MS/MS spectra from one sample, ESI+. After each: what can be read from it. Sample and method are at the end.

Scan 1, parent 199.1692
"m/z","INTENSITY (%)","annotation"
"69.0700","100","C5H9+"
"111.1168","75","C8H15+ loss of C4H8O2"
"74.0964","47",""
"100.0757","15",""
"83.0855","15","C6H11+"
"55.0545","14","C4H7+"
"81.0699","12","C6H9+"
"71.0492","11","C4H7O+"
"107.0855","10","C8H11+ loss of C4H12O2"
"95.0854","9","C7H11+"
"121.1010","9","C9H13+ loss of C3H10O2"
"199.1691","9","C12H23O2+ precursor"
"163.1481","9","C12H19+ loss of 2 H2O"
"93.0700","8","C7H9+"
Assignment: C12H23O2+; most likely C12H22O2 as [M+H]+. No structure assigned. Observed at 3.0 min.

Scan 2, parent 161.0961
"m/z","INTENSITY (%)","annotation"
"161.0961","100","C11H13O+ precursor"
"133.0648","97","C9H9O+ loss of C2H4"
"117.0698","10","C9H9+ loss of C2H4O"
"105.0699","10","C8H9+ loss of C3H4O"
"115.0542","5","C9H7+ loss of C2H6O"
"119.0852","5","C9H11+ loss of C2H2O"
"143.0702","5",""
"99.0441","5",""
"86.1223","4",""
"115.0753","4",""
"98.9595","4",""
"73.0286","4",""
"101.0602","4",""
"54.0003","3",""
Assignment: Best ion formula, uncertain: C11H13O+. The call may need more than this one scan. Observed at 3.0 min.
Ranked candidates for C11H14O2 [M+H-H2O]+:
  Ethyl 3-phenylpropionate, CCOC(=O)CCc1ccccc1 (0.31)
  not listed (0.69)

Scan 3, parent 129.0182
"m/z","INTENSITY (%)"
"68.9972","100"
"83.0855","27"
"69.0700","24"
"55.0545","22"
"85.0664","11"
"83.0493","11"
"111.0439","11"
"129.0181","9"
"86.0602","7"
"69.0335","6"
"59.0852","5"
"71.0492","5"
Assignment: The ion is C5H5O4+. May be an in-source fragment. Observed at 3.1 min.

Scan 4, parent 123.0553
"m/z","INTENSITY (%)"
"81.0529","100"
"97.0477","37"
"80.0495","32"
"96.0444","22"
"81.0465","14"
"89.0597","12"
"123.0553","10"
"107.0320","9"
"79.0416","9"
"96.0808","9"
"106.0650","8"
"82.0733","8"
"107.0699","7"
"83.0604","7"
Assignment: The ion is C6H7N2O+. Much of the strong signal is not assigned to this ion. Observed at 3.1 min.

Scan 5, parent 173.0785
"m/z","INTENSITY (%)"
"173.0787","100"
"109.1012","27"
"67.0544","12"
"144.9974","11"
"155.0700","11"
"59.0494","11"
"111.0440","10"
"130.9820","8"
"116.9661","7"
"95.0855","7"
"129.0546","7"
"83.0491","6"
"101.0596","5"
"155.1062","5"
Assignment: Best ion formula, uncertain: C6H14NaO4+. Observed at 3.1 min.

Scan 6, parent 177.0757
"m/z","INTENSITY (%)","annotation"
"149.0233","100",""
"69.0336","90","C4H5O+"
"99.0441","74","C5H7O2+ loss of C2H6O3"
"57.0337","63","C3H5O+"
"71.0492","39","C4H7O+"
"131.0854","22",""
"117.0545","22","C5H9O3+ loss of C2H4O2"
"159.0804","19",""
"59.0493","18","C3H7O+"
"81.0333","16","C5H5O+ loss of C2H8O4"
"71.0127","15","C3H3O2+"
"149.0122","15",""
"159.0653","13","C7H11O4+ loss of H2O"
"159.1166","11",""
Assignment: C7H13O5+; most likely C7H12O5 as [M+H]+. No structure assigned. Observed at 3.1 min.

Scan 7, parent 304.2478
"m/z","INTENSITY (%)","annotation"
"111.1168","100","C8H15+"
"69.0700","37","C5H9+"
"199.1694","23","C12H23O2+"
"55.0545","4","C4H7+"
Assignment: [M+NH4]+ of C16H30O4; probably 2,2,4-Trimethyl-1,3-pentadienol diisobutyrate, CC(C)C(=O)OCC(C)(C)C(OC(=O)C(C)C)C(C)C or a near isomer. Likely class: Carboxylic acids and derivatives. Observed at 3.3 min.
Ranked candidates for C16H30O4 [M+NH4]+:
  2,2,4-Trimethyl-1,3-pentadienol diisobutyrate, CC(C)C(=O)OCC(C)(C)C(OC(=O)C(C)C)C(C)C (0.45)
  not listed (0.55)

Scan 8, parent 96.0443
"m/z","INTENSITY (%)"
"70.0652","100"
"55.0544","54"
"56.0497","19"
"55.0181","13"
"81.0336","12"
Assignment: The ion is C5H6NO+. Much of the strong signal is not assigned to this ion. Observed at 3.6 min.

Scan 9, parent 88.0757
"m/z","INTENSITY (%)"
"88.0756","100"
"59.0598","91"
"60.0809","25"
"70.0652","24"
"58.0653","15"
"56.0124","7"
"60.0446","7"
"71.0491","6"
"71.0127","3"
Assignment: C4H10NO+; most likely C4H9NO as [M+H]+. No structure assigned. Observed at 3.6 min.

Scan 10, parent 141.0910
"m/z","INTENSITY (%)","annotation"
"95.0855","100","C7H11+ loss of CH2O2"
"112.0869","59",""
"141.0912","29","C8H13O2+ precursor"
"85.0760","25",""
"81.0699","24","C6H9+ loss of C2H4O2"
"67.0543","22","C5H7+ loss of C3H6O2"
"95.0493","20","C6H7O+ loss of C2H6O"
"123.0805","17","C8H11O+ loss of H2O"
"97.0650","15","C6H9O+ loss of C2H4O"
"71.0492","14","C4H7O+ loss of C4H6O"
"98.0714","13",""
"55.0546","10","C4H7+ loss of C4H6O2"
"99.0806","10","C6H11O+ loss of C2H2O"
"69.0699","9","C5H9+ loss of C3H4O2"
Assignment: C8H13O2+; most likely C8H12O2 as [M+H]+. No structure assigned. Observed at 3.7 min.

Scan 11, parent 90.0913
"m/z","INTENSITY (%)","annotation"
"72.0808","100","C4H10N+ loss of H2O"
"90.0914","64","C4H12NO+ precursor"
"72.0444","10",""
"70.0651","8",""
"73.0474","6",""
"60.0445","4",""
"57.0575","3",""
"62.0600","2",""
"63.9468","2",""
"71.9498","2",""
Assignment: [M+H]+ of C4H11NO; a weak lead is Dimethylethanolamine, CN(C)CCO or something close to it. Likely class: Organonitrogen compounds. Observed at 3.8 min.
Ranked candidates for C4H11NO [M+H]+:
  Dimethylethanolamine, CN(C)CCO (0.47)
  not listed (0.53)

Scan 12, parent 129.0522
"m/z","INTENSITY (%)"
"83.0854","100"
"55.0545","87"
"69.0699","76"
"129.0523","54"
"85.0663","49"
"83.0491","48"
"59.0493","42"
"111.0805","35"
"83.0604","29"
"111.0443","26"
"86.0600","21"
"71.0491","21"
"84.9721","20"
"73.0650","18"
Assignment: Best ion formula, uncertain: C4H10NaO3+. Observed at 3.8 min.

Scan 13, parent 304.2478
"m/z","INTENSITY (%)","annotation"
"111.1169","100","C8H15+"
"69.0699","42","C5H9+"
"199.1694","18","C12H23O2+"
"55.0545","3",""
"83.0857","3",""
"71.0492","2",""
"76.0418","2",""
Assignment: [M+NH4]+ of C16H30O4; probably 2,2,4-Trimethyl-1,3-pentadienol diisobutyrate, CC(C)C(=O)OCC(C)(C)C(OC(=O)C(C)C)C(C)C or a near isomer. Likely class: Carboxylic acids and derivatives. Observed at 3.9 min.
Ranked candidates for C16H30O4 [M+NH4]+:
  2,2,4-Trimethyl-1,3-pentadienol diisobutyrate, CC(C)C(=O)OCC(C)(C)C(OC(=O)C(C)C)C(C)C (0.45)
  not listed (0.55)

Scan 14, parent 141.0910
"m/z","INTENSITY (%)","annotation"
"95.0856","100","C7H11+ loss of CH2O2"
"112.0870","61",""
"85.0760","33",""
"67.0543","33","C5H7+ loss of C3H6O2"
"141.0910","29","C8H13O2+ precursor"
"95.0491","29","C6H7O+ loss of C2H6O"
"81.0698","29","C6H9+ loss of C2H4O2"
"123.0803","21","C8H11O+ loss of H2O"
"97.0647","21","C6H9O+ loss of C2H4O"
"98.0713","19",""
"113.0963","16","C7H13O+ loss of CO"
"71.0491","14","C4H7O+ loss of C4H6O"
"71.0604","13",""
"85.0285","10","C4H5O2+ loss of C4H8"
Assignment: C8H13O2+; most likely C8H12O2 as [M+H]+. No structure assigned. Observed at 4.0 min.

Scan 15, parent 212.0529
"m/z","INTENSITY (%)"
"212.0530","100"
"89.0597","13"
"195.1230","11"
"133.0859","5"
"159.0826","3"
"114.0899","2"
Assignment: The ion is C7H11NNaO5+. This ion alone may not settle the call. Observed at 4.1 min.

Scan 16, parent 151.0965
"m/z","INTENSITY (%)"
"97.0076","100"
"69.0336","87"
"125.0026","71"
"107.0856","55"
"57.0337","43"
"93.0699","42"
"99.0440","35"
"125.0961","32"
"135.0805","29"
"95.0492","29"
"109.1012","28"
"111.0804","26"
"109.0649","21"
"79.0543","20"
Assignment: C6H15O4+; most likely C6H14O4 as [M+H]+. No structure assigned. Much of the strong signal is not assigned to this ion. Observed at 4.3 min.

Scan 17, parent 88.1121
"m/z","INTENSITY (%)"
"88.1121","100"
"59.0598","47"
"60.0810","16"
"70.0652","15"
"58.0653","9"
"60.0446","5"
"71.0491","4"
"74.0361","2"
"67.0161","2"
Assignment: C5H14N+; most likely C5H13N as [M+H]+. No structure assigned. Observed at 4.3 min.

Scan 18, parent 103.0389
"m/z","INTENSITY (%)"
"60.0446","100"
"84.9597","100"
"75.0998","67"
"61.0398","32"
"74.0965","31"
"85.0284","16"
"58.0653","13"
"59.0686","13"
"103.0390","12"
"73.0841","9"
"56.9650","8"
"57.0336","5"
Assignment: C4H7O3+; most likely C4H6O3 as [M+H]+. No structure assigned. Observed at 4.3 min.

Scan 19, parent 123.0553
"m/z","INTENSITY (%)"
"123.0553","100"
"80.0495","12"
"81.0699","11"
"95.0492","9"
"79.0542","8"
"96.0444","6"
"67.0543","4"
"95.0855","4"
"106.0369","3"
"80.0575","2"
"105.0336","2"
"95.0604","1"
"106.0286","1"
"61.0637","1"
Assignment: C6H7N2O+; most likely C6H6N2O as [M+H]+. No structure assigned. Observed at 4.4 min.

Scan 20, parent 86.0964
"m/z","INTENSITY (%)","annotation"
"59.0598","100",""
"60.0810","69","C3H10N+ loss of C2H2"
"70.0652","30","C4H8N+ loss of CH4"
"58.0654","18","C3H8N+ loss of C2H4"
"71.0492","10",""
"60.0446","8",""
"71.0129","7",""
"56.0126","6",""
"71.9743","4",""
Assignment: C5H12N+; most likely C5H11N as [M+H]+. No structure assigned. A better scan would help confirm this. Observed at 4.5 min.

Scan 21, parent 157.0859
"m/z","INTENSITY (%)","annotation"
"125.0710","100",""
"97.0648","33","C6H9O+ loss of C2H4O2"
"111.0805","28","C7H11O+ loss of CH2O2"
"139.0754","28","C8H11O2+ loss of H2O"
"93.0699","28","C7H9+ loss of CH2O2 + H2O"
"108.0444","25",""
"69.0699","25","C5H9+ loss of C3H4O3"
"82.0652","17",""
"157.0850","12","C8H13O3+ precursor"
"83.0855","11","C6H11+ loss of C2H2O3"
"79.0542","9","C6H7+ loss of C2H6O3"
"55.0545","9","C4H7+"
"95.0856","9","C7H11+ loss of CH2O3"
"139.1117","8",""
Assignment: The ion is C8H13O3+. Observed at 4.6 min.

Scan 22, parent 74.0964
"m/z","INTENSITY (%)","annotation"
"58.0653","100","C3H8N+ loss of CH4"
"59.0732","91",""
"58.0290","5",""
Assignment: C4H12N+; most likely C4H11N as [M+H]+. No structure assigned. Likely class: Organonitrogen compounds. Observed at 4.6 min.
Ranked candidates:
  N,N-Dimethylethylamine, CCN(C)C as [M+H]+ (0.30)
  Diethylamine, CCNCC as [M+H]+ (0.12)
  Tetramethylammonium, C[N+](C)(C)C as [M]+ (0.12)
  not listed (0.46)

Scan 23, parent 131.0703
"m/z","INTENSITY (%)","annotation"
"85.0648","100","C5H9O+ loss of CH2O2"
"89.1154","29",""
"71.0491","23","C4H7O+ loss of C2H4O2"
"113.0596","22","C6H9O2+ loss of H2O"
"87.0440","19","C4H7O2+ loss of C2H4O"
"88.1121","17",""
"69.0699","13","C5H9+ loss of CH2O3"
"67.0543","12","C5H7+ loss of CH2O2 + H2O"
"131.0688","9","C6H11O3+ precursor"
"84.9598","8",""
"86.0600","8",""
"95.0491","7","C6H7O+ loss of 2 H2O"
"84.0443","7",""
"88.0757","6",""
Assignment: C6H11O3+; most likely C6H10O3 as [M+H]+. No structure assigned. Observed at 4.7 min.

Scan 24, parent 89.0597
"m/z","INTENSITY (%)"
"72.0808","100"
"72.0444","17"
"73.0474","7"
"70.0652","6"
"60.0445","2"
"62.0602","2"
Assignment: Best ion formula, uncertain: C4H9O2+. May be an in-source fragment. Much of the strong signal is not assigned to this ion. Observed at 4.8 min.

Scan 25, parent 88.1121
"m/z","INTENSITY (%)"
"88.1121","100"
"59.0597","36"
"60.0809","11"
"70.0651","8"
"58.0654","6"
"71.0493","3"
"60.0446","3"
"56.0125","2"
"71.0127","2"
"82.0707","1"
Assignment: C5H14N+; most likely C5H13N as [M+H]+. No structure assigned. Observed at 4.8 min.

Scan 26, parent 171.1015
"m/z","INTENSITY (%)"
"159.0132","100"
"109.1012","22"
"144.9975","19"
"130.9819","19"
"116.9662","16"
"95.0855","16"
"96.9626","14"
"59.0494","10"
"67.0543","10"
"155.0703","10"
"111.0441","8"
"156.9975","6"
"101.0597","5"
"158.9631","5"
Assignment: C9H15O3+; most likely C9H14O3 as [M+H]+. No structure assigned. Much of the strong signal is not assigned to this ion. Observed at 4.8 min.

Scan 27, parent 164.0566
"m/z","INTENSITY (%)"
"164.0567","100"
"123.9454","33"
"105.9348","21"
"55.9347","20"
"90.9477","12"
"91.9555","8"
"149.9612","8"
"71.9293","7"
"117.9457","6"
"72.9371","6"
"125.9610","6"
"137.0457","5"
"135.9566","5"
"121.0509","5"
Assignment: Best ion formula, uncertain: C6H6N5O+. The call may need more than this one scan. Observed at 4.9 min.

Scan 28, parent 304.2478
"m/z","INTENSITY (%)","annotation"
"111.1169","100","C8H15+"
"69.0700","48","C5H9+"
"199.1693","22","C12H23O2+"
Assignment: [M+NH4]+ of C16H30O4; probably 2,2,4-Trimethyl-1,3-pentadienol diisobutyrate, CC(C)C(=O)OCC(C)(C)C(OC(=O)C(C)C)C(C)C or a near isomer. Likely class: Carboxylic acids and derivatives. Observed at 4.9 min.
Ranked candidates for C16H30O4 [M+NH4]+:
  2,2,4-Trimethyl-1,3-pentadienol diisobutyrate, CC(C)C(=O)OCC(C)(C)C(OC(=O)C(C)C)C(C)C (0.45)
  not listed (0.55)

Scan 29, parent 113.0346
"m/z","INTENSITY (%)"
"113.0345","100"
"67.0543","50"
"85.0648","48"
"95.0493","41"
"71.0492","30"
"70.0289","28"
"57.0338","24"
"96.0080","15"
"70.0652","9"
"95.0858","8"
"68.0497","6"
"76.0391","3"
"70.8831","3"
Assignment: Best ion formula, uncertain: C4H5N2O2+. The call may need more than this one scan. Observed at 5.0 min.

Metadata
Mass spectrometer: Q Exactive HF
Preparation in this study: Reverse phase Acquity HSS T3 column (2.1 x 150 mm, 1.8 um); A water with 0.1% formic acid, B methanol; Q Exactive HF, data dependent MS/MS, positive mode.
Method: reverse phase, positive mode, data dependent acquisition, Q Exactive HF
Run type: pooled QC
Project: Komagataella phaffii metabolites RP MeOH
Tags: yeast, RP, metabolites
Accession: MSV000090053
